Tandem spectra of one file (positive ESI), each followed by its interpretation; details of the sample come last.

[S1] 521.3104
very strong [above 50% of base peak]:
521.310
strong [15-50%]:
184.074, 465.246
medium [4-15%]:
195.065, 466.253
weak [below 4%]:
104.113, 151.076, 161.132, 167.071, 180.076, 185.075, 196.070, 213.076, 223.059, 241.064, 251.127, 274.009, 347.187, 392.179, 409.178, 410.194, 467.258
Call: Precursor loses C4H8 to 465.246. Low-mass fragments fit 161.132 C12H17+. Elutes at 502 s.

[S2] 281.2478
very strong [above 50% of base peak]:
95.086 [C7H11+], 105.070 [C8H9+], 107.087, 109.102 [C8H13+], 119.086 [C9H11+], 121.100 [C9H13+], 133.101 [C10H13+], 147.117 [C11H15+]
strong [15-50%]:
81.071, 91.054 [C7H7+], 93.071 [C7H9+], 97.101 [C7H13+], 123.117 [C9H15+], 135.118, 149.135, 161.132, 175.149, 189.163, 245.227 [C18H29+ loss of 2 H2O]
medium [4-15%]:
137.131 [C10H17+], 148.118, 151.112 [C10H15O+]
Call: Likely formula C18H32O2 ([M+H]+, ion C18H33O2+). Elutes at 473 s.

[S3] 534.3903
very strong [above 50% of base peak]:
104.107 [C5H14NO+], 184.073
strong [15-50%]:
125.001, 534.390
medium [4-15%]:
86.096 [C5H12N+], 104.083, 181.029, 184.042, 185.076, 240.102, 532.387
Call: Likely formula C28H56NO6P ([M+H]+, ion C28H57NO6P+). Elutes at 428 s.

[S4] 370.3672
very strong [above 50% of base peak]:
311.294 [C20H39O2+ loss of C3H9N]
strong [15-50%]:
312.299
medium [4-15%]:
141.056, 169.049
Call: Likely Choline stearate, CCCCCCCCCCCCCCCCCC(=O)OCC[N+](C)(C)C or a close isomer (C23H48NO2, [M]+). Class: Organonitrogen compounds. Elutes at 453 s.
Structure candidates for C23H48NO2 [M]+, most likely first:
  Choline stearate, CCCCCCCCCCCCCCCCCC(=O)OCC[N+](C)(C)C, p=0.77
  none of these, p=0.23

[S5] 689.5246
very strong [above 50% of base peak]:
239.237 [C16H31O+], 313.273, 405.215 [C18H34N2O6P+]
strong [15-50%]:
184.074, 241.021, 243.016, 314.275, 354.274 [C17H41NO4P+], 355.270, 387.204, 402.219, 403.218, 407.211, 461.243, 479.252
medium [4-15%]:
95.085 [C7H11+], 208.996 [C4H6N2O6P+], 356.275 [C20H38NO4+], 389.200, 463.240, 480.258, 481.248
Call: Best ion formula, uncertain: C37H74N2O7P+. A better scan would help confirm this. Elutes at 468 s.

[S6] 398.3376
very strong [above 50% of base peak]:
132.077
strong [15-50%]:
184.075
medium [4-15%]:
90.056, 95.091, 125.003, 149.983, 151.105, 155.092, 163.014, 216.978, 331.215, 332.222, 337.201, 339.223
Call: Tentative formulas, best first: C22H44N3O3+ 0.12. Elutes at 438 s.

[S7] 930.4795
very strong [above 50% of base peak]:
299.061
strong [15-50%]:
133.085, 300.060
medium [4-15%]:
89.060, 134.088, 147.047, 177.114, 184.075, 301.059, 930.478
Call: Reads as siloxane background ion. Elutes at 438 s.

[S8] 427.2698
very strong [above 50% of base peak]:
195.064 [C10H11O4+]
strong [15-50%]:
121.065 [C8H9O+], 149.059 [C9H9O2+], 151.074 [C9H11O2+], 167.070 [C9H11O3+], 169.048 [C8H9O4+], 169.088, 223.059 [C11H11O5+]
medium [4-15%]:
123.081 [C8H11O+], 141.054 [C7H9O3+], 168.073, 177.054 [C10H9O3+], 196.069, 197.083, 213.074 [C10H13O5+], 241.072 [C11H13O6+], 251.133
Call: Best ion formula, uncertain: C23H39O7+. Elutes at 499 s.

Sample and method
Sample origin: Homo sapiens
MS platform: maXis
Study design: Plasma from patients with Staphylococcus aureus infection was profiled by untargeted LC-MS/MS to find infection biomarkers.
Sample: material: plasma
Project: S aureus infection biomarkers
